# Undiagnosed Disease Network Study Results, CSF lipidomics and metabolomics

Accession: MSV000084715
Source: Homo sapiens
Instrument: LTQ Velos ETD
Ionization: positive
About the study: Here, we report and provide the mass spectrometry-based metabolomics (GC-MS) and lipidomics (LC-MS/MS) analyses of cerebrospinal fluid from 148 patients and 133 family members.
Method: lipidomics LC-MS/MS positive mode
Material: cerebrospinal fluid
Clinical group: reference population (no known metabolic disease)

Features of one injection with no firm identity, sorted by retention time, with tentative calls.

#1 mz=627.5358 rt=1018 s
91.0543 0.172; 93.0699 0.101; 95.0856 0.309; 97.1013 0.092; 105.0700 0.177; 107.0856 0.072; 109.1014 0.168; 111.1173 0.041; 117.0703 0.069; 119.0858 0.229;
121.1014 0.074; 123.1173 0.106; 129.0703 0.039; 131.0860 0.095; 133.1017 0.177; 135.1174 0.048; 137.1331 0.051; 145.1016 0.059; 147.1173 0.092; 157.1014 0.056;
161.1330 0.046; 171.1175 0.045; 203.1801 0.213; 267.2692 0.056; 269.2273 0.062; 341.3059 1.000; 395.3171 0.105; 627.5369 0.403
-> Ion formula probably C41H71O4+.
Peaks:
- 627.5369 C41H71O4+ precursor
- 395.3171 C24H43O4+
- 341.3059 C21H41O3+
- 269.2273 C20H29+
- 267.2692 C18H35O+
- 203.1801 C15H23+
- 171.1175 C13H15+
- 161.1330 C12H17+
- 157.1014 C12H13+
- 147.1173 C11H15+
- 145.1016 C11H13+
- 137.1331 C10H17+
- 135.1174 C10H15+
- 133.1017 C10H13+
- 131.0860 C10H11+
- 123.1173 C9H15+
- 121.1014 C9H13+
- 119.0858 C9H11+
- 117.0703 C9H9+
- 111.1173 C8H15+
- 109.1014 C8H13+
- 107.0856 C8H11+
- 105.0700 C8H9+
- 97.1013 C7H13+
- 95.0856 C7H11+
- 93.0699 C7H9+
- 91.0543 C7H7+

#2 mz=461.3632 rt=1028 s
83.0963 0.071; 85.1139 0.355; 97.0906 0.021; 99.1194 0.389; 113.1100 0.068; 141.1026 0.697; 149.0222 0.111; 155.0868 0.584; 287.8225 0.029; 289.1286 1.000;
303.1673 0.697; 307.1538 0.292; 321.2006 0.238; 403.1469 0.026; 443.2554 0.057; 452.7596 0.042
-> The ion is C29H49O4+. This scan alone may not settle the call. Some main peaks are unassigned, so the spectrum may be mixed.

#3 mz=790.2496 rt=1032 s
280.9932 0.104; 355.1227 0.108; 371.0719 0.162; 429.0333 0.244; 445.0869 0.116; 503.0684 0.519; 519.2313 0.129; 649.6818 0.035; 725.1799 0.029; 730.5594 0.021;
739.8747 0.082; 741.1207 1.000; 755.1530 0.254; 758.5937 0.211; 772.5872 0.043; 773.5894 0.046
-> Reads as siloxane background ion. This scan alone may not settle the call.

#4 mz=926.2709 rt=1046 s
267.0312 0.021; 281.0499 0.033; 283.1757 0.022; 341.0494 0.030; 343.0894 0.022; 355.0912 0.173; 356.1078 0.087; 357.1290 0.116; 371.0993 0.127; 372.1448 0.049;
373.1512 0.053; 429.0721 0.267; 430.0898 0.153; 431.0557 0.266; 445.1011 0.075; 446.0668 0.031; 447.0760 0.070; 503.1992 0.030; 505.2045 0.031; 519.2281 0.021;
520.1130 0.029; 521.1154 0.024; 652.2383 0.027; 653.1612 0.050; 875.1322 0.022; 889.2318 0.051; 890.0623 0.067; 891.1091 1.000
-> Reads as siloxane background ion. This scan alone may not settle the call.

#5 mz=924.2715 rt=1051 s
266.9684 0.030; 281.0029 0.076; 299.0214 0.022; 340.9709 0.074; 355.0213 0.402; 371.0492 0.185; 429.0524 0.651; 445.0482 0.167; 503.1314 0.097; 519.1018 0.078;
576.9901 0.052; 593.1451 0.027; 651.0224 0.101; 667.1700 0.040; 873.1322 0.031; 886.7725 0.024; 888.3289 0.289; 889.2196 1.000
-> Reads as siloxane background ion. This scan alone may not settle the call.

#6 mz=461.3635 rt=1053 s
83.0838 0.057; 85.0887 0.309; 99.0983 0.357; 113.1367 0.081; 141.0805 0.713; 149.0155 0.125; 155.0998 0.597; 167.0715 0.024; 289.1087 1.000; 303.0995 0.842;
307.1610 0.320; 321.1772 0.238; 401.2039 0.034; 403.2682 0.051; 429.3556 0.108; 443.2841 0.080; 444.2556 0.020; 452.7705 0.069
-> The ion is C29H49O4+. This scan alone may not settle the call. Some main peaks are unassigned, so the spectrum may be mixed.

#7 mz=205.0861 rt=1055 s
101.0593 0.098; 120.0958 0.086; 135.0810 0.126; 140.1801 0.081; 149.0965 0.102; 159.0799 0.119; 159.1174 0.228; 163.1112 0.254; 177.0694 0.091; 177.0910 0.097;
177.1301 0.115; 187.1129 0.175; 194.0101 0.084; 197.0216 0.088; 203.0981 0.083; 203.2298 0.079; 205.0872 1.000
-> Ion formula probably C12H13O3+. This scan alone may not settle the call.

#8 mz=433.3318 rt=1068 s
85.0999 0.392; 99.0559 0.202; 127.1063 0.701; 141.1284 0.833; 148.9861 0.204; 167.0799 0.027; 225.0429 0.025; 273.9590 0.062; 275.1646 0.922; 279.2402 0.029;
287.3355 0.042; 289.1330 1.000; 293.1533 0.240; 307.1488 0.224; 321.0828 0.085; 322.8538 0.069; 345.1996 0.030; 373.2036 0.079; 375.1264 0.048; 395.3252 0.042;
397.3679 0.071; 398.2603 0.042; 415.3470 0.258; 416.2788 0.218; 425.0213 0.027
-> Fragments with one fitting formula: 99.0559 C4H7N2O+, 85.0999 C6H13+.

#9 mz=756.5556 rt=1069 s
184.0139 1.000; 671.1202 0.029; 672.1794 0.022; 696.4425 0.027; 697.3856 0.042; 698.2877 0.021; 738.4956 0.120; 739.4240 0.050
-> Ion formula probably C42H79NO8P+.

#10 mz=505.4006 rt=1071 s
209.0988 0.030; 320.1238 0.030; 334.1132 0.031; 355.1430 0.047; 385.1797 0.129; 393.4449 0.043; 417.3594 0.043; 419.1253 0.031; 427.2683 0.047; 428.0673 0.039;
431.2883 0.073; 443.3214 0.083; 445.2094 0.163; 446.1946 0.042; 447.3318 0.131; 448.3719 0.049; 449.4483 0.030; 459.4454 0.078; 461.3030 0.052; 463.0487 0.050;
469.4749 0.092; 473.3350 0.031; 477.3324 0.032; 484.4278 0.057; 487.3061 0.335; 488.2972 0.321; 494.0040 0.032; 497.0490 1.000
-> Ion formula probably C30H53N2O4+. This scan alone may not settle the call. Some main peaks are unassigned, so the spectrum may be mixed.

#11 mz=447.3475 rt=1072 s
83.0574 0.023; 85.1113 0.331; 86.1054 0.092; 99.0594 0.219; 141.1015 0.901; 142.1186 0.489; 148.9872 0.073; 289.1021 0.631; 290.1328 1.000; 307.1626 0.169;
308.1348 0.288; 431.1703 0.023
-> Ion formula probably C28H47O4+. This scan alone may not settle the call. Some main peaks are unassigned, so the spectrum may be mixed.

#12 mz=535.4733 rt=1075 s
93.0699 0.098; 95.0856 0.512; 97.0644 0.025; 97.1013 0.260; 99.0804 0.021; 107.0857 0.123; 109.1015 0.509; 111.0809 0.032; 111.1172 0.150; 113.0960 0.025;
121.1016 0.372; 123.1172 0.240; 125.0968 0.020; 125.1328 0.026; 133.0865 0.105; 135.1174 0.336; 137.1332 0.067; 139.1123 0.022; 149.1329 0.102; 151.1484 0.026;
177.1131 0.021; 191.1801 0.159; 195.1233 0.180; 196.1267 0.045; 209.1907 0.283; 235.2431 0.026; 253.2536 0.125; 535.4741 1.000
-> Ion formula probably C34H63O4+.
Peaks:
- 535.4741 C34H63O4+ precursor
- 253.2536 C17H33O+
- 235.2431 C17H31+
- 209.1907 C14H25O+
- 191.1801 C14H23+
- 151.1484 C11H19+
- 149.1329 C11H17+
- 139.1123 C9H15O+
- 137.1332 C10H17+
- 135.1174 C10H15+
- 125.1328 C9H17+
- 123.1172 C9H15+
- 121.1016 C9H13+
- 113.0960 C7H13O+
- 111.1172 C8H15+
- 111.0809 C7H11O+
- 109.1015 C8H13+
- 107.0857 C8H11+
- 99.0804 C6H11O+
- 97.1013 C7H13+
- 97.0644 C6H9O+
- 95.0856 C7H11+
- 93.0699 C7H9+

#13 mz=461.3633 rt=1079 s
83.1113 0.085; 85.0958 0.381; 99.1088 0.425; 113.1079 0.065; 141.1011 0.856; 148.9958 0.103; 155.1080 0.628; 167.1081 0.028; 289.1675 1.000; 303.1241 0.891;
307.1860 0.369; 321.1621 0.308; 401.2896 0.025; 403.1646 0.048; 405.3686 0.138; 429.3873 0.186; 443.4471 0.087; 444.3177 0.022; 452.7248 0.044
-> Ion formula probably C29H49O4+. This scan alone may not settle the call. Some main peaks are unassigned, so the spectrum may be mixed.

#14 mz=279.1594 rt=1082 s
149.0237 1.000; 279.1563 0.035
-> Likely formula C16H22O4 ([M+H]+, ion C16H23O4+). Class: Benzene and substituted derivatives.
Structure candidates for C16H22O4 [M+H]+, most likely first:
- Diisobutyl phthalate, CC(C)COC(=O)c1ccccc1C(=O)OCC(C)C 21%
- Dibutyl phthalate, CCCCOC(=O)c1ccccc1C(=O)OCCCC 6%
- Octyl hydrogen phthalate, CCCCCCCCOC(=O)c1ccccc1C(=O)O 6%
- not listed 67%
Peaks:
- 279.1563 C16H23O4+ precursor
- 149.0237 C8H5O3+

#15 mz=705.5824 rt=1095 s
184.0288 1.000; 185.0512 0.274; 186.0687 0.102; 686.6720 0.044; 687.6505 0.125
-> Tentative formulas, best first: C40H82O7P+ 0.11.

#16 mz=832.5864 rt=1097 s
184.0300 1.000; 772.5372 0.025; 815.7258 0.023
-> Tentatively the lipid PC 40:7 (C48H82NO8P, [M+H]+). This scan alone may not settle the call.

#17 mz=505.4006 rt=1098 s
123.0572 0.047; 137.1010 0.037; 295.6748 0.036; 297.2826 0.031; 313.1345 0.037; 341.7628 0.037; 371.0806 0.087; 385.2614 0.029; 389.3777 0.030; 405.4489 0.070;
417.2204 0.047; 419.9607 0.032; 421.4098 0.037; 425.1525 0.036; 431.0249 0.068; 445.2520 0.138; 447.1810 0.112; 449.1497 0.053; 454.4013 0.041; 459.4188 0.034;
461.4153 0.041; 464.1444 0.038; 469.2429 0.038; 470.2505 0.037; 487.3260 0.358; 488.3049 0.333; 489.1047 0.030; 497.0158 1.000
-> Ion formula probably C30H53N2O4+. This scan alone may not settle the call. Some main peaks are unassigned, so the spectrum may be mixed.

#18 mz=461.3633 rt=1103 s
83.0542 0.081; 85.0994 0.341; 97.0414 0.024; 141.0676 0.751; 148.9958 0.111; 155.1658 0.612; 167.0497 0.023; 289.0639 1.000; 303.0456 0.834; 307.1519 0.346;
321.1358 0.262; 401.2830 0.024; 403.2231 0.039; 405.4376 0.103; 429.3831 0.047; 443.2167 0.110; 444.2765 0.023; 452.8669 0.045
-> The ion is C29H49O4+. This scan alone may not settle the call. Some main peaks are unassigned, so the spectrum may be mixed.

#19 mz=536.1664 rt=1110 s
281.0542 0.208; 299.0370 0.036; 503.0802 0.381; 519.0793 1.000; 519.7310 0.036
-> Reads as siloxane background ion. This scan alone may not settle the call.
